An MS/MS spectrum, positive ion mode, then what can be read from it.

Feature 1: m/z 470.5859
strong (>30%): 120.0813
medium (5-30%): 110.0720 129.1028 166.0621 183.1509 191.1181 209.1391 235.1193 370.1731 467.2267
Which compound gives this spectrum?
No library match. No confident formula. Small ions: 120.0813 C8H10N+. Often a marker: 120.0813 (phenylalanine immonium); isomers are possible. Observed at 3.7 min.

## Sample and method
Source given for the study: food metagenome
Acquired on: maXis
Preparation in this study: Standard ethanol extraction; C18 reversed-phase UHPLC; Bruker maXis Impact Q-TOF, positive polarity data-dependent MS/MS.
Run details: material: chicken (breast) raw; extract: ethanol; method: C18 RP-UHPLC, positive polarity, Bruker maXis Impact; treatment: raw
Project: GFOP - Food - Plate5 meat
Tags: Global FoodOmics, food, metabolome, meat, raw, microbiome
